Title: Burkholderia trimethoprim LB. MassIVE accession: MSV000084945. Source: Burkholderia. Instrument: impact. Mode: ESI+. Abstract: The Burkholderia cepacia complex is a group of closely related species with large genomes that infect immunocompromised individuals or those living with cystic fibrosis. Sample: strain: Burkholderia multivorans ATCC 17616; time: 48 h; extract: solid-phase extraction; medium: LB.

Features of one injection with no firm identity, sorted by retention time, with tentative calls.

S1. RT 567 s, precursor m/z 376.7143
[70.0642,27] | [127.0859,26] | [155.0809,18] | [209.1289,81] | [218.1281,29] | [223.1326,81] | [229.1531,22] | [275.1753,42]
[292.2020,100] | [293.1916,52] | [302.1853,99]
Small ions: 155.0809 C7H11N2O2+, 127.0859 C6H11N2O+. Formula: undetermined. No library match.

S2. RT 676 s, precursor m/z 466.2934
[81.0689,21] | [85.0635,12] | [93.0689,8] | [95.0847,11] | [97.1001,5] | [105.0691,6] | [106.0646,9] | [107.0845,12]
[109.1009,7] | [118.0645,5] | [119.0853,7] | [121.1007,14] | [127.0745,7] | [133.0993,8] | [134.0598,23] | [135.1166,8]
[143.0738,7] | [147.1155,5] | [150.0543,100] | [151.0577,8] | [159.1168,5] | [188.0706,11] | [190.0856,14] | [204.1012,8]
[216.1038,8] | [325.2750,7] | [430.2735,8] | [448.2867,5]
Peaks explained: 190.0856 C11H12NO2+, 150.0543 C8H8NO2+, 134.0598 C8H8NO+, 121.1007 C9H13+, 107.0845 C8H11+, 81.0689 C6H9+. Ion C29H40NO4+, likely [M+H]+ of C29H39NO4; structure open. Confidence 0.71.

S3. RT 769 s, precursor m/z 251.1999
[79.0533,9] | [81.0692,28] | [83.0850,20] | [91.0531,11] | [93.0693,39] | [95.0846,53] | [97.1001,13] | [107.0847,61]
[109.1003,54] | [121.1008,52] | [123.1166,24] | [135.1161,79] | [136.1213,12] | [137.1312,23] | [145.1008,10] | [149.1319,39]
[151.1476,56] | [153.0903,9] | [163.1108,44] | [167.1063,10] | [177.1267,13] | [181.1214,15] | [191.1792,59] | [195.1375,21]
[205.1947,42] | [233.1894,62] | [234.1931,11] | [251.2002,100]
Neutral losses: H2O to 233.1894, CH2O2 to 205.1947, C4H8 to 195.1375, C2H4O2 to 191.1792. Fragment formulas: 233.1894 C16H25O+, 191.1792 C14H23+, 135.1161 C10H15+, 107.0847 C8H11+. Ion C16H27O2+, likely [M+H]+ of C16H26O2; structure open. Confidence 0.82.
Ranked candidates for C16H26O2 [M+H]+: 3,7,10,11-tetramethyldodeca-2,4,10-trienoic acid, CC(C=CCC(C)CCC(C)=C(C)C)=CC(=O)O, p=9% | 3,7,11-trimethyltrideca-2,4,10-trienoic acid, CCC(C)=CCCC(C)CC=CC(C)=CC(=O)O, p=7% | Sclareolide, CC1(C)CCCC2(C)C1CCC1(C)OC(=O)CC12, p=4% | something else, p=80%

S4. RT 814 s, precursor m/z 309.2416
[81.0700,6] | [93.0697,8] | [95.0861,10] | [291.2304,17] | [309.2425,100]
Neutral losses: H2O to 291.2304. Peaks explained: 291.2304 C19H31O2+, 95.0861 C7H11+. Ion C19H33O3+, likely [M+H]+ of C19H32O3; structure open. Confidence 0.89.

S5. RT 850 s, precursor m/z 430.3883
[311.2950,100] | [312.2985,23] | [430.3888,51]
The ion is C25H52NO4+.
